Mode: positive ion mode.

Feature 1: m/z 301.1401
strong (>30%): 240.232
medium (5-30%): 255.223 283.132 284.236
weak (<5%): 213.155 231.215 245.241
Ion formula C16H22NaO4+; adduct and structure open. This ion alone may not settle the call. Some main peaks are unassigned, so the spectrum may be mixed. Retention 371 s.

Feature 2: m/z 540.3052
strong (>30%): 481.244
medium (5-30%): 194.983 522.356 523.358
Ion formula C26H48NNaO7P+; adduct and structure open. A better scan would help confirm this. Some main peaks are unassigned, so the spectrum may be mixed. Retention 376 s.

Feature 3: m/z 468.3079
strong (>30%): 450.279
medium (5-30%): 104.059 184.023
Ion formula C22H47NO7P+; adduct and structure open. A better scan would help confirm this. Some main peaks are unassigned, so the spectrum may be mixed. Retention 378 s.

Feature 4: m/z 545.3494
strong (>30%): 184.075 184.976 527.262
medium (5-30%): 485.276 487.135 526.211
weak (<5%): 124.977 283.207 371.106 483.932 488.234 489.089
Best ion formula, uncertain: C31H50N2O4P+. This ion alone may not settle the call. Retention 379 s.
Fragment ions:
- 184.075 C12H10NO+

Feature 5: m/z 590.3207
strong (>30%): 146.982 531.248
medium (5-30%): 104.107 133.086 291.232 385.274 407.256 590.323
A weak lead: LPC 22:6, C30H50NO7P, [M+Na]+. Retention 386 s.
Fragment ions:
- 590.323 C30H50NNaO7P+ (precursor)
- 531.248 C27H41NaO7P+ (loss of C3H9N)
- 385.274 C25H37O3+
- 291.232 C19H31O2+
- 146.982 C2H5NaO4P+
- 104.107 C5H14NO+

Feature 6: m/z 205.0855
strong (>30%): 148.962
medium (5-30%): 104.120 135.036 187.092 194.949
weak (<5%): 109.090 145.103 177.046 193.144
Best ion formula, uncertain: C12H13O3+. A better scan would help confirm this. Some main peaks are unassigned, so the spectrum may be mixed. Retention 392 s.

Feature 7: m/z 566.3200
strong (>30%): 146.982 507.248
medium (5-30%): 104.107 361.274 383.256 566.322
Probably LPC 20:4, C28H50NO7P, as [M+Na]+. Retention 392 s.
Fragment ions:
- 566.322 C28H50NNaO7P+ (precursor)
- 507.248 C25H41NaO7P+ (loss of C3H9N)
- 361.274 C23H37O3+
- 146.982 C2H5NaO4P+
- 104.107 C5H14NO+

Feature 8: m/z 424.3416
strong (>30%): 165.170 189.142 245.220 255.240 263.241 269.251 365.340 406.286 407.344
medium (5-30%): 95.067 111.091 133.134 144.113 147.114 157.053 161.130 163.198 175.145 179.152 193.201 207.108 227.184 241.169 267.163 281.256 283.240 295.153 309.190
Best ion formula, uncertain: C25H46NO4+. Some main peaks are unassigned, so the spectrum may be mixed. Retention 399 s.

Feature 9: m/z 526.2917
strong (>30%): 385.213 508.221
Best ion formula, uncertain: C27H45NO7P+. A better scan would help confirm this. Some main peaks are unassigned, so the spectrum may be mixed. Retention 402 s.

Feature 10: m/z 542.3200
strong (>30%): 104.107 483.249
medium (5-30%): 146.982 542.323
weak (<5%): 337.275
Ion C26H50NNaO7P+, likely [M+Na]+ of C26H50NO7P; structure open. Likely class: Glycerophospholipids. Retention 405 s.
Fragment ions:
- 542.323 C26H50NNaO7P+ (precursor)
- 483.249 C23H41NaO7P+ (loss of C3H9N)
- 337.275 C21H37O3+
- 146.982 C2H5NaO4P+
- 104.107 C5H14NO+

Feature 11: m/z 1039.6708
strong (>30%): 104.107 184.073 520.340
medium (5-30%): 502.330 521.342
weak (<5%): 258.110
Best ion formula, uncertain: C52H101N2O14P2+. Likely class: Glycerophospholipids. Retention 409 s.
Fragment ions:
- 184.073 C5H15NO4P+
- 104.107 C5H14NO+

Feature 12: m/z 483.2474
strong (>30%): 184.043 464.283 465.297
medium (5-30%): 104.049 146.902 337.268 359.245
Best ion formula, uncertain: C23H41NaO7P+. This ion alone may not settle the call. Some main peaks are unassigned, so the spectrum may be mixed. Retention 410 s.

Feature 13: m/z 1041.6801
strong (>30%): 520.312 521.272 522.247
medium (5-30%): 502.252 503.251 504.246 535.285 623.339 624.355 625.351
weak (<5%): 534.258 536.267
Best ion formula, uncertain: C52H101N2O14P2+. The selected precursor is its M+2 isotope peak. Retention 412 s.

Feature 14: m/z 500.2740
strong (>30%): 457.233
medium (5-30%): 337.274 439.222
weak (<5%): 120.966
A weak lead: LPE 18:2, C23H44NO7P, [M+Na]+. Retention 422 s.
Fragment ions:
- 457.233 C21H39NaO7P+ (loss of C2H5N)
- 439.222 C21H37NaO6P+ (loss of C2H7NO)
- 337.274 C21H37O3+

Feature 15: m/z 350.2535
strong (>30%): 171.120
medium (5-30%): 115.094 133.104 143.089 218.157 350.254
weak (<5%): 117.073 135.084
Formula candidates: C18H40NOS2+ (82% of fragment height). Retention 423 s.

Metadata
Species: Homo sapiens
Mass spectrometer: LTQ Velos ETD
Study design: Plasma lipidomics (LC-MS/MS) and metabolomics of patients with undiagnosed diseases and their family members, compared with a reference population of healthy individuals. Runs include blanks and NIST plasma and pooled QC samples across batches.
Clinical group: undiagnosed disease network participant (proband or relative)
Material: blood plasma
Method: LC-MS/MS lipidomics, positive mode
Dataset: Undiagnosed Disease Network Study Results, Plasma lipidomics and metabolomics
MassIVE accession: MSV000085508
